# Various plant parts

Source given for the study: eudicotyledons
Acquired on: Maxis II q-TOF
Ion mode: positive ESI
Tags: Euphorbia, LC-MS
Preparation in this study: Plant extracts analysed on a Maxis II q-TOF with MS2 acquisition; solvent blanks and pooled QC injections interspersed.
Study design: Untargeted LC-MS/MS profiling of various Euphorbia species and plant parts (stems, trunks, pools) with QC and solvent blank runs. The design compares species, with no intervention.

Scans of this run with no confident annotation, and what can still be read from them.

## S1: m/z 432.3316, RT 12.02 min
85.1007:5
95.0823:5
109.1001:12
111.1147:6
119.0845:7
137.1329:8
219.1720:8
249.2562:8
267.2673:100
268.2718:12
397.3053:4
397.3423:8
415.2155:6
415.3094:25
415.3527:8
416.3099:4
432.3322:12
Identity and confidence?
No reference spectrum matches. Formula candidates: C23H46NO6+, score 0.53. Assuming C23H46NO6+: fragment formulas: 267.2673 C18H35O+, 249.2562 C18H33+, 137.1329 C10H17+, 119.0845 C9H11+, 109.1001 C8H13+, 85.1007 C6H13+.

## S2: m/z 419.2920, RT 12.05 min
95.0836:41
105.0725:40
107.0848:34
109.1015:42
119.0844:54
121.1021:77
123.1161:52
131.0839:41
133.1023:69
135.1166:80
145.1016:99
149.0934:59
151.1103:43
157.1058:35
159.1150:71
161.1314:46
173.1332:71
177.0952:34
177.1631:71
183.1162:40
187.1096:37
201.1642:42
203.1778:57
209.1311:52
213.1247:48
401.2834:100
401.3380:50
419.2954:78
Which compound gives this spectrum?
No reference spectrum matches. No confident formula. Small ions: 119.0844 C9H11+, 109.1015 C8H13+, 107.0848 C8H11+.

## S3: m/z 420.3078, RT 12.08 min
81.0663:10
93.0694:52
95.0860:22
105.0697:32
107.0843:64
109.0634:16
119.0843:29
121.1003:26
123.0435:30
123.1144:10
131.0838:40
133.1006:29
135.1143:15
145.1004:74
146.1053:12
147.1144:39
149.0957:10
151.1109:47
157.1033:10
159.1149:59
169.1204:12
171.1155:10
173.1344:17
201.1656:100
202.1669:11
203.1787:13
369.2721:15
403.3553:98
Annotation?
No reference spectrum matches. No confident formula. Small ions: 171.1155 C13H15+, 149.0957 C10H13O+, 145.1004 C11H13+, 123.0435 C7H7O2+, 119.0843 C9H11+, 105.0697 C8H9+, 93.0694 C7H9+.

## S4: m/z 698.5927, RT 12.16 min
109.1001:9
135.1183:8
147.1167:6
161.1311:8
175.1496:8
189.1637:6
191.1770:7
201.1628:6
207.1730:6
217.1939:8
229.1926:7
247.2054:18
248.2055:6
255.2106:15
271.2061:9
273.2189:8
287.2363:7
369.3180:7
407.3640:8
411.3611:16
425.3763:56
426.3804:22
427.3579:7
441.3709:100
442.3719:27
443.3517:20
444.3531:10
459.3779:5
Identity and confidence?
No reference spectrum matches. No confident formula. Small ions: 109.1001 C8H13+.

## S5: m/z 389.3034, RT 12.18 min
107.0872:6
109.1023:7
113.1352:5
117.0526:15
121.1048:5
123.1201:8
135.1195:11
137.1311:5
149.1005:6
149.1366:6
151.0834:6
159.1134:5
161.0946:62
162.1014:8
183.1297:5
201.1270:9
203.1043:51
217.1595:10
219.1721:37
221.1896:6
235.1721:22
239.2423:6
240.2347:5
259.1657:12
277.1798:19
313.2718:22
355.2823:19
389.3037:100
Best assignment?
Best ion formula, uncertain: C25H41O3+. A better scan would help confirm this.

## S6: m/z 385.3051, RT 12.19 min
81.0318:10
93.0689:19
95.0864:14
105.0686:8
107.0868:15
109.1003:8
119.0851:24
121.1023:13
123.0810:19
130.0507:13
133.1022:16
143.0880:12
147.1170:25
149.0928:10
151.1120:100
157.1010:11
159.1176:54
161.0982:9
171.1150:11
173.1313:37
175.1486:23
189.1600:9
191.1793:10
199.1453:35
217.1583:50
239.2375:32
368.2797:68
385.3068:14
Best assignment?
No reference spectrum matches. No confident formula. Small ions: 157.1010 C12H13+, 119.0851 C9H11+, 109.1003 C8H13+, 93.0689 C7H9+.

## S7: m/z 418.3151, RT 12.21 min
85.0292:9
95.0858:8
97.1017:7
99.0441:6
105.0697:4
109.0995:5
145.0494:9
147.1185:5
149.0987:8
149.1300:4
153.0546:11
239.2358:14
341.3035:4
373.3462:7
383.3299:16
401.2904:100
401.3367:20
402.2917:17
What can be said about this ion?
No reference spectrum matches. No confident formula. Small ions: 153.0546 C8H9O3+, 99.0441 C5H7O2+, 95.0858 C7H11+.

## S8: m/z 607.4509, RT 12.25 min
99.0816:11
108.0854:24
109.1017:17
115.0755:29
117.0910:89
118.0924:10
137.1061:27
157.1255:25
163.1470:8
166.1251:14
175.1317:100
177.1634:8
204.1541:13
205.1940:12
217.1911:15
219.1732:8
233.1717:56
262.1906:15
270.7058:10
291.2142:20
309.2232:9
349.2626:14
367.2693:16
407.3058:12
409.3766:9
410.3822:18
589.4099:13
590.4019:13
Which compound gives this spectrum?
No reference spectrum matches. No confident formula. Small ions: 163.1470 C12H19+, 137.1061 C8H13N2+, 117.0910 C6H13O2+, 115.0755 C6H11O2+.

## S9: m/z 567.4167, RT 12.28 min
95.0857:28 (C7H11+)
107.0846:44 (C8H11+)
109.1017:48 (C8H13+)
119.0840:73
121.1001:73
133.1007:74
135.1165:84
145.1002:93 (C11H13+)
147.1154:58
157.1014:41 (C12H13+)
159.1167:59 (C12H15+)
161.1339:32
167.1055:70 (C10H15O2+)
171.1166:50 (C13H15+)
173.1315:57
175.1470:93
183.1163:37 (C14H15+)
185.1325:39 (C14H17+)
187.1475:48 (C14H19+)
197.1322:50 (C15H17+)
199.1492:31
201.1645:44
209.1335:34
211.1474:52 (C16H19+)
219.1765:38
223.1474:34 (C17H19+)
475.3568:30 (C33H47O2+)
567.4147:100 (C40H55O2+ (precursor))
Annotation?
Ion C40H55O2+, likely [M+H]+ of C40H54O2; structure open. Confidence 0.81.

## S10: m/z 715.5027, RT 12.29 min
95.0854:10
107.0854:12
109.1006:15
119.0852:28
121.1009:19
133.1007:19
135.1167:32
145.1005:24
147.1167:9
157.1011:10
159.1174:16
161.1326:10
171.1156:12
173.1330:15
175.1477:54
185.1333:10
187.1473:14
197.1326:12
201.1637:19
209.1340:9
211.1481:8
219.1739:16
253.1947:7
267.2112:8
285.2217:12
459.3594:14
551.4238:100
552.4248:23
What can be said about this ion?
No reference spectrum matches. No confident formula. Small ions: 171.1156 C13H15+, 157.1011 C12H13+, 145.1005 C11H13+, 119.0852 C9H11+, 109.1006 C8H13+, 107.0854 C8H11+, 95.0854 C7H11+.

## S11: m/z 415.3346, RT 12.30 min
130.0321:17 (C5H8NOS+)
160.0428:5 (C6H10NO2S+)
398.3079:100 (C23H44NO2S+)
399.3107:17
Best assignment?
Best ion formula, uncertain: C23H47N2O2S+. Confidence 0.63.
Chance of each structure for C23H43NO2S [M+NH4]+: CCCCCCCCC=CCCCCCCCCOC(=S)N1CCOCC1 (in silico): 12%; none of these: 88%

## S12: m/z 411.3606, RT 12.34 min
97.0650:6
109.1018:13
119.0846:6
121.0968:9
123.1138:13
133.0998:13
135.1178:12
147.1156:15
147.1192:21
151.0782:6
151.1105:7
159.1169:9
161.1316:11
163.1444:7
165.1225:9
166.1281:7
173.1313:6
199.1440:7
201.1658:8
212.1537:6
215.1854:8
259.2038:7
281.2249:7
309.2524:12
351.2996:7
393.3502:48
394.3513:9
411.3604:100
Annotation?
Composition C29H47O+; not identified further.

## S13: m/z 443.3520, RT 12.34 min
95.0844:1 (C7H11+)
97.0648:7 (C6H9O+)
109.0645:7 (C7H9O+)
109.1004:2 (C8H13+)
121.1003:1
123.0793:1 (C8H11O+)
123.1164:1
135.1156:1
137.1317:1 (C10H17+)
147.1151:1
149.1324:1
159.1155:1 (C12H15+)
161.1314:2
163.1469:1 (C12H19+)
175.1474:1
191.1794:1 (C14H23+)
203.1821:1
205.1948:1 (C15H25+)
271.2046:1 (C19H27O+)
299.2360:1 (C21H31O+)
313.2501:1 (C22H33O+)
343.2976:1 (C24H39O+)
383.2929:11 (C26H39O2+)
384.2987:2
409.3460:3
425.3743:2
426.3804:1
443.3513:100 (C29H47O3+ (precursor))
Identity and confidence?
Ion C29H47O3+, likely [M+H]+ of C29H46O3; structure open. Likely class: Steroids and steroid derivatives. Confidence 0.85.
Chance of each structure for C29H46O3 [M+H]+: C=CC(CCC(C)C1CCC2C3CCC4=CC(=O)CCC4(C)C3CCC12C)(OO)C(C)C: 25%; CC12CCC(=O)C=C1CCC1C2CCC2(C)C(CCCCCCCCCC(=O)O)CCC12: 4%; Testosterone decanoate, CCCCCCCCCC(=O)OC1CCC2C3CCC4=CC(=O)CCC4(C)C3CCC12C: 4%; CCC(CCC(C)C1CCC2C3CCC4=CC(=O)CCC4(C)C3CCC12C)C(C)C(=O)O: 3%; none of these: 64%

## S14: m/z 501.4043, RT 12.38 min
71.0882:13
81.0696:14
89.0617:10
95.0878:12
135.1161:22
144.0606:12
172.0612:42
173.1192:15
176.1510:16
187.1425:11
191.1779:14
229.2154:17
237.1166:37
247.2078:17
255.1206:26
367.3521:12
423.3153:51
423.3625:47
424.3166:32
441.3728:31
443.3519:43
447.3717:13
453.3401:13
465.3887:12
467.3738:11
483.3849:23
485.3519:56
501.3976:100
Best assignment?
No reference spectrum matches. No confident formula. Mass differences fit 3 H2O to 447.3717. Small ions: 81.0696 C6H9+.

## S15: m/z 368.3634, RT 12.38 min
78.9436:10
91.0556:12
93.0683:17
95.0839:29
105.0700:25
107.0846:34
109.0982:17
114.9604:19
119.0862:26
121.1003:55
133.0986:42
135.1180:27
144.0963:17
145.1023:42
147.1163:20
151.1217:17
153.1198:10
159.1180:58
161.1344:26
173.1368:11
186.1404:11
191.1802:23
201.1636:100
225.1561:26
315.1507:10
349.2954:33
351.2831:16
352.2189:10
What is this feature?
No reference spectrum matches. No confident formula. Small ions: 151.1217 C9H15N2+, 107.0846 C8H11+, 105.0700 C8H9+.
